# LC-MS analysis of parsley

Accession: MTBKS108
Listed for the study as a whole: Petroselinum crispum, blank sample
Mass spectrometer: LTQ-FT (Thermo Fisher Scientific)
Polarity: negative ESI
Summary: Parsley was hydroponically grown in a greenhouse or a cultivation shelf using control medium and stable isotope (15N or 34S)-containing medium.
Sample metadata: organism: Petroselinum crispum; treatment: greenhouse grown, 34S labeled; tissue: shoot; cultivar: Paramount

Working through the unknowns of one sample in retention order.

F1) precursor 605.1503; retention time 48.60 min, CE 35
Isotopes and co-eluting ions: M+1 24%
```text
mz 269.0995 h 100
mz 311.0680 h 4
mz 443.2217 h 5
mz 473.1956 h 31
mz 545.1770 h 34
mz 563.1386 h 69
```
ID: Best ion formula, uncertain: C28H29O15-. A better scan would help confirm this.

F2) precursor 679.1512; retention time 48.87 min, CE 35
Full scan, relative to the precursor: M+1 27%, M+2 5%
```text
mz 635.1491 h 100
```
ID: Best ion formula, uncertain: C30H31O18-. A better scan would help confirm this. Some main peaks are unassigned, so the spectrum may be mixed.

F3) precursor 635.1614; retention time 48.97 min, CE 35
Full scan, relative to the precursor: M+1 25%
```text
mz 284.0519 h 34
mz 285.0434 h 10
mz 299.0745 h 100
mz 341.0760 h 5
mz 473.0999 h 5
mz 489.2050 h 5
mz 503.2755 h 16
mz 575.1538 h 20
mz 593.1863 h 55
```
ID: Best ion formula, uncertain: C29H31O16-. A better scan would help confirm this.

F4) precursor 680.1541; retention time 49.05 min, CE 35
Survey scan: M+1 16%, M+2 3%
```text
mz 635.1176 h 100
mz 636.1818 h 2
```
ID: Best ion formula, uncertain: C30H31O18-. What was isolated is the M+1 isotope of that ion.

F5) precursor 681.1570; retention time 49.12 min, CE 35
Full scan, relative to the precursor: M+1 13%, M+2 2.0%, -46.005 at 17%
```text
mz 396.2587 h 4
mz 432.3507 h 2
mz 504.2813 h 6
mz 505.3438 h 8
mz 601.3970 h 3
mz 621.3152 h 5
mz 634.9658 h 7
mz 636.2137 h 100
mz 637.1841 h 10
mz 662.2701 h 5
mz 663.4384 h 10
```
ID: Best ion formula, uncertain: C30H31O18-. What was isolated is the M+2 isotope of that ion.

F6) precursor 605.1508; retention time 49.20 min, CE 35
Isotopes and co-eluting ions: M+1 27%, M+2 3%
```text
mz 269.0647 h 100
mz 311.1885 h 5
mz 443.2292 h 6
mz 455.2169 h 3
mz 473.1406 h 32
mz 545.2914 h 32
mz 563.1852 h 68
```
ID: Best ion formula, uncertain: C28H29O15-. A better scan would help confirm this.

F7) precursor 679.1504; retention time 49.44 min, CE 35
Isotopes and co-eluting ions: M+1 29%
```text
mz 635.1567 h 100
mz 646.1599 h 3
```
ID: Best ion formula, uncertain: C30H31O18-. A better scan would help confirm this.

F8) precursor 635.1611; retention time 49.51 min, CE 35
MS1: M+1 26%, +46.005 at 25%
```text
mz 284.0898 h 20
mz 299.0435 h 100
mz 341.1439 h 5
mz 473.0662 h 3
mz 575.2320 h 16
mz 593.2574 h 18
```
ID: The ion is C29H31O16-. A better scan would help confirm this.

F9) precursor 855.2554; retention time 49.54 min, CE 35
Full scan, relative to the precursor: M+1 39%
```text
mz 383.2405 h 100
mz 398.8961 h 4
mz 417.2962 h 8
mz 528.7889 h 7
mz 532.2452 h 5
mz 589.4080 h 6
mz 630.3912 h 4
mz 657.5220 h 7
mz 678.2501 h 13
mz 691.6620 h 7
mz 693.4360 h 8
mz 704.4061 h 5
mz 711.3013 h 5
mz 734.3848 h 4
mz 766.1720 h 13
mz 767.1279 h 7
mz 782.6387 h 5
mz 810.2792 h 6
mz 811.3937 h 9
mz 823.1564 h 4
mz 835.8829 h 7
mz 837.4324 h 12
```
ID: Best ion formula, uncertain: C38H47O22-. A better scan would help confirm this.

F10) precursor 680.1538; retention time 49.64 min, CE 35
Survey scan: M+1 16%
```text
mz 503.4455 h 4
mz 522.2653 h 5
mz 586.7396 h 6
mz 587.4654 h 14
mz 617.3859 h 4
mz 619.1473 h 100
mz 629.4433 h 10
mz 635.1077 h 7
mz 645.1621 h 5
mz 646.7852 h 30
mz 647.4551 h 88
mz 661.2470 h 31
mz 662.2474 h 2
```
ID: Best ion formula, uncertain: C30H31O18-. What was isolated is the M+1 isotope of that ion.

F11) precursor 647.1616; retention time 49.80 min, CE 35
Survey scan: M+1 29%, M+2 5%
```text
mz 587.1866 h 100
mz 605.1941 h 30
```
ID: The ion is C30H31O16-. A better scan would help confirm this. Some main peaks are unassigned, so the spectrum may be mixed.

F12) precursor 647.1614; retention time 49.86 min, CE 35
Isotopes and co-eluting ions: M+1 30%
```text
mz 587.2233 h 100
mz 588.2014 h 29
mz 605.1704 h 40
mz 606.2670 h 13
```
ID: The ion is C30H31O16-. A better scan would help confirm this. Some main peaks are unassigned, so the spectrum may be mixed.

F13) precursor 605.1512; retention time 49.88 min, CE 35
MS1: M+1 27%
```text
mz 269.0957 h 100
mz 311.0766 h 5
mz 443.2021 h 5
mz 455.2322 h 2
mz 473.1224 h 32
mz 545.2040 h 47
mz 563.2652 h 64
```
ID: Best ion formula, uncertain: C28H29O15-. A better scan would help confirm this.

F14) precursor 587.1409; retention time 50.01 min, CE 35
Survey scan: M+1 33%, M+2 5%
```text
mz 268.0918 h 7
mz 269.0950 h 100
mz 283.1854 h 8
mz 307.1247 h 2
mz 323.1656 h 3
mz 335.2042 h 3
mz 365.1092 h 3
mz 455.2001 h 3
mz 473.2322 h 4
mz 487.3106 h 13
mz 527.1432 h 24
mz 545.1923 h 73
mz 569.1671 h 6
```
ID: Best ion formula, uncertain: C28H27O14-. This ion alone may not settle the call.

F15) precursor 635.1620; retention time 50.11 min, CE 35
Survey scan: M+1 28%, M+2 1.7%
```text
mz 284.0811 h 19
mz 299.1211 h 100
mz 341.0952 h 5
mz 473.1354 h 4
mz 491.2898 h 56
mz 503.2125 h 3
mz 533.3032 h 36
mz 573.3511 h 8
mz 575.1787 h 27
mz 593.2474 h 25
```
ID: Best ion formula, uncertain: C29H31O16-. A better scan would help confirm this. Some main peaks are unassigned, so the spectrum may be mixed.

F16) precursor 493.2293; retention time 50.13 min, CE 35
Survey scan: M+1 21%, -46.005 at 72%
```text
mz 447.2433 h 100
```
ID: Best ion formula, uncertain: C22H37O12-. A better scan would help confirm this. Some main peaks are unassigned, so the spectrum may be mixed.

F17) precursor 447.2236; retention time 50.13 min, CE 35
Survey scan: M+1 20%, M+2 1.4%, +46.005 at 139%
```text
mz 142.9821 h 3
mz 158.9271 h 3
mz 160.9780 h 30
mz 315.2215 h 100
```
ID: Best ion formula, uncertain: C21H35O10-. This ion alone may not settle the call. Some main peaks are unassigned, so the spectrum may be mixed.

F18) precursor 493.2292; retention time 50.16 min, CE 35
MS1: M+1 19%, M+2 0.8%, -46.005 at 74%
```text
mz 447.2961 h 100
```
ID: Best ion formula, uncertain: C22H37O12-. A better scan would help confirm this. Some main peaks are unassigned, so the spectrum may be mixed.

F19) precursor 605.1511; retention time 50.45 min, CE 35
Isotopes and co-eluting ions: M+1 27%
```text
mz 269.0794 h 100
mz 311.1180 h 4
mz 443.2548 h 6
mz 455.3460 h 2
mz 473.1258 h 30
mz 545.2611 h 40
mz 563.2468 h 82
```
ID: Best ion formula, uncertain: C28H29O15-. A better scan would help confirm this.

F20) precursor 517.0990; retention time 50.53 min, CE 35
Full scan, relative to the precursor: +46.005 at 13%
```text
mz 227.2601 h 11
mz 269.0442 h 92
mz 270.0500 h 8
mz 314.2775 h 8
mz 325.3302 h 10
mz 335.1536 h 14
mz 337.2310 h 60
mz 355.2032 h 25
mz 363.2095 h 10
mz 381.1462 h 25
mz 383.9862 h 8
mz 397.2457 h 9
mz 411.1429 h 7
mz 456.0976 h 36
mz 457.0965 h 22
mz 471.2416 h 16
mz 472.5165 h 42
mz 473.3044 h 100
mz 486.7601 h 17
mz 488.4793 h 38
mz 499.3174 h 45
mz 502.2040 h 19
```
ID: Best ion formula, uncertain: C24H21O13-. Some main peaks are unassigned, so the spectrum may be mixed.

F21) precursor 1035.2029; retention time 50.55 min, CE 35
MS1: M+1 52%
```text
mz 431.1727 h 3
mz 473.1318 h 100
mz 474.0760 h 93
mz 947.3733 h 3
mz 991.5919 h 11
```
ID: Best ion formula, uncertain: C48H43O26-.

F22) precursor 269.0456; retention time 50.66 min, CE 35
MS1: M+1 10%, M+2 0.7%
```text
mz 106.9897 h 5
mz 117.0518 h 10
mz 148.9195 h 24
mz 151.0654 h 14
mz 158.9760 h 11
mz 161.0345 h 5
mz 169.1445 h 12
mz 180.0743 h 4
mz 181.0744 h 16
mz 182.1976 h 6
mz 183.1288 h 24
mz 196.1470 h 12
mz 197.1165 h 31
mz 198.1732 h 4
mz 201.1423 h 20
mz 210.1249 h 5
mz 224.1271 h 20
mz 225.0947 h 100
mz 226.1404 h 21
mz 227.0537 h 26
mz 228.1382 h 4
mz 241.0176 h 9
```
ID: Best ion formula, uncertain: C15H9O5-. A better scan would help confirm this.
